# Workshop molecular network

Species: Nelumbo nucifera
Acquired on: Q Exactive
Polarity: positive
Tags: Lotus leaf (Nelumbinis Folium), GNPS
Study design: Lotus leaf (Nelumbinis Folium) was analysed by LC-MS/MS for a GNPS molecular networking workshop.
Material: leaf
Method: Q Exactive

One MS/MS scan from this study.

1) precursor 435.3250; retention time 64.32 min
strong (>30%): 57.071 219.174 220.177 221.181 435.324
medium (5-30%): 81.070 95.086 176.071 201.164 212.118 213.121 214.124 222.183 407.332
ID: Composition C30H43O2+; not identified further. A better scan would help confirm this. Confidence 0.94.
Peaks: m/z 57.071 C4H9+ | m/z 81.070 C6H9+ | m/z 95.086 C7H11+ | m/z 201.164 C15H21+ | m/z 219.174 C15H23O+ | m/z 407.332 C29H43O+ (CO lost) | m/z 435.324 C30H43O2+ precursor
Possible structures for C30H42O2 [M+H]+ (probability): CC(C)(C)C1=CC(=CC=C2C=C(C(C)(C)C)C(=O)C(C(C)(C)C)=C2)C=C(C(C)(C)C)C1=O: 37% | CC(C)(C)c1cc(C2C(=O)Oc3c2cc(C(C)(C)C)cc3C(C)(C)C)cc(C(C)(C)C)c1: 4% | other: 59%
